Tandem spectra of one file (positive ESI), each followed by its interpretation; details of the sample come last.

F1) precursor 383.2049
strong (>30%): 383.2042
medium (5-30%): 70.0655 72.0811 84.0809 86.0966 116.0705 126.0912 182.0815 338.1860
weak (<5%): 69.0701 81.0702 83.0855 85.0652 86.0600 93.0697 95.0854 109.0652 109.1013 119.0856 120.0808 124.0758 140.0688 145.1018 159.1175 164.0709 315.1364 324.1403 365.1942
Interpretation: Losses from the precursor: H2O to 365.1942. By mass alone: 159.1175 C12H15+, 145.1018 C11H13+, 120.0808 C8H10N+, 119.0856 C9H11+, 116.0705 C5H10NO2+, 109.1013 C8H13+, 109.0652 C7H9O+, 95.0854 C7H11+, 93.0697 C7H9+, 86.0966 C5H12N+, 86.0600 C4H8NO+, 85.0652 C5H9O+, 84.0809 C5H10N+, 83.0855 C6H11+, 81.0702 C6H9+, 72.0811 C4H10N+, 70.0655 C4H8N+, 69.0701 C5H9+. Formula candidates: C14H32N4O6P+, score 0.17. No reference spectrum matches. It comes off at 167 s.

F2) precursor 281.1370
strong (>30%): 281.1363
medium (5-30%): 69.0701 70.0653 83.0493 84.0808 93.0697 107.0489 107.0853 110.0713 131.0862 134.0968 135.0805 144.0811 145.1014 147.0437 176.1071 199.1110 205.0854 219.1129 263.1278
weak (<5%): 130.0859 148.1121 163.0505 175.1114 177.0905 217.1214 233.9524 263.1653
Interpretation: Losses from the precursor: H2O to 263.1278, CH2O2 + H2O to 217.1214, C6H10O4 to 135.0805. By mass alone: 148.1121 C10H14N+, 145.1014 C11H13+, 144.0811 C10H10N+, 134.0968 C9H12N+, 131.0862 C10H11+, 107.0853 C8H11+, 93.0697 C7H9+, 84.0808 C5H10N+, 70.0653 C4H8N+, 69.0701 C5H9+. No confident formula. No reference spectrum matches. It comes off at 168 s.

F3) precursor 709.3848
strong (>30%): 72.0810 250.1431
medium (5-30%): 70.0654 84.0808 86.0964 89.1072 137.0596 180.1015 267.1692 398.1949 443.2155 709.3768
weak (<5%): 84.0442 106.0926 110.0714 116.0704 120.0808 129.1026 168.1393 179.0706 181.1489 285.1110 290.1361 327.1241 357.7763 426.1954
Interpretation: By mass alone: 89.1072 C4H13N2+, 86.0964 C5H12N+, 84.0808 C5H10N+, 72.0810 C4H10N+, 70.0654 C4H8N+. No confident formula. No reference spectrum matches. It comes off at 166 s.

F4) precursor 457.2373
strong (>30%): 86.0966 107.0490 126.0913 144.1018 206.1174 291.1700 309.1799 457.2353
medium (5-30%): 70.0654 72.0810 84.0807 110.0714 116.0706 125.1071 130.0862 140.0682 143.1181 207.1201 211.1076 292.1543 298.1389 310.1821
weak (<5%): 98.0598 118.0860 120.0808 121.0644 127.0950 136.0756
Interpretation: By mass alone: 125.1071 C7H13N2+, 116.0706 C5H10NO2+, 86.0966 C5H12N+, 84.0807 C5H10N+, 72.0810 C4H10N+, 70.0654 C4H8N+. Formula candidates: C18H37N2O11+, score 0.14. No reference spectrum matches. It comes off at 168 s.

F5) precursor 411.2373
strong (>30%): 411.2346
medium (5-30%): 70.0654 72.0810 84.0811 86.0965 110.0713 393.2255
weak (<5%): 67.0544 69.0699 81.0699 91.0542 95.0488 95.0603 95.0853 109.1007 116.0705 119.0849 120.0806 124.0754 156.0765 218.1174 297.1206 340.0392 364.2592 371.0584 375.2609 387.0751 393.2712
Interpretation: Losses from the precursor: H2O to 393.2255, HCl to 375.2609. By mass alone: 120.0806 C8H10N+, 119.0849 C9H11+, 116.0705 C5H10NO2+, 109.1007 C8H13+, 95.0853 C7H11+, 95.0603 C5H7N2+, 91.0542 C7H7+, 86.0965 C5H12N+, 84.0811 C5H10N+, 81.0699 C6H9+, 72.0810 C4H10N+, 70.0654 C4H8N+, 69.0699 C5H9+, 67.0544 C5H7+. No confident formula. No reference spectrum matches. It comes off at 165 s.

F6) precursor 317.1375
strong (>30%): 107.0491 [C7H7O+] 133.0648 [C9H9O+] 187.0752 [C12H11O2+] 263.1061 [C18H15O2+ loss of 3 H2O] 281.1166 [C18H17O3+ loss of 2 H2O]
medium (5-30%): 81.0700 [C6H9+] 84.0810 95.0854 [C7H11+] 105.0702 [C8H9+] 107.0857 [C8H11+] 108.0529 133.1012 [C10H13+] 134.0681 145.0648 [C10H9O+] 145.1013 [C11H13+] 147.1169 [C11H15+] 159.0803 [C11H11O+] 159.1167 [C12H15+] 161.0596 [C10H9O2+] 179.0697 [C10H11O3+] 188.0785 205.0859 [C12H13O3+] 239.1065 [C16H15O2+ loss of C2H6O3] 253.1960 264.1089 282.1204 299.1992
weak (<5%): 271.2047
Interpretation: Ion C18H21O5+, likely [M+H]+ of C18H20O5; structure open. It comes off at 164 s.

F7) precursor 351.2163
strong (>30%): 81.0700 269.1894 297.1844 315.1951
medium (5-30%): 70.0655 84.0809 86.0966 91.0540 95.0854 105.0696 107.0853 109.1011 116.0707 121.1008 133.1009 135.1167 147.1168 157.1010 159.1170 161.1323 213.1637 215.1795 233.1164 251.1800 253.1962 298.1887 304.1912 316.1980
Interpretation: Losses from the precursor: 2 H2O to 315.1951, 3 H2O to 297.1844. By mass alone: 161.1323 C12H17+, 159.1170 C12H15+, 157.1010 C12H13+, 147.1168 C11H15+, 135.1167 C10H15+, 133.1009 C10H13+, 121.1008 C9H13+, 116.0707 C5H10NO2+, 109.1011 C8H13+, 107.0853 C8H11+, 105.0696 C8H9+, 95.0854 C7H11+, 91.0540 C7H7+, 86.0966 C5H12N+, 84.0809 C5H10N+, 81.0700 C6H9+, 70.0655 C4H8N+. No confident formula. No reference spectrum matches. It comes off at 168 s.

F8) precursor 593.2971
strong (>30%): 70.0655 [C4H8N+] 86.0966 [C5H12N+] 164.0705 [C9H10NO2+] 166.0863 [C9H12NO2+] 287.1379 [C16H19N2O3+] 311.1381 [C18H19N2O3+] 312.1438 452.2173 [C25H30N3O5+] 453.2204
medium (5-30%): 72.0810 [C4H10N+] 84.0442 [C4H6NO+] 84.0806 [C5H10N+] 110.0714 [C5H8N3+] 116.0705 [C5H10NO2+] 120.0809 [C8H10N+] 126.0218 136.0755 [C8H10NO+] 140.0704 [C7H10NO2+] 148.0755 [C9H10NO+] 180.1019 [C10H14NO2+] 209.1317 [C16H17+] 223.1228 [C15H15N2+] 268.1437 [C16H18N3O+] 307.1636 [C16H23N2O4+] 313.1534 [C18H21N2O3+] 343.1654 [C19H23N2O4+] 593.2984 [C32H41N4O7+ precursor]
weak (<5%): 344.1681
Interpretation: Ion C32H41N4O7+, likely [M+H]+ of C32H40N4O7; structure open. Class: Tetrapyrroles and derivatives. It comes off at 165 s.

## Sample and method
Sample origin: Mus musculus
MS platform: Q Exactive
Study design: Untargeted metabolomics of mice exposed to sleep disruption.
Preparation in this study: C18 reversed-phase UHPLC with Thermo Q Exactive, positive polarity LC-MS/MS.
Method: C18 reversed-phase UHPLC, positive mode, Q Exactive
Treatment: sleep disruption (group not specified)
Strain: C57BL/6N
Data set: ONR MouseStudy
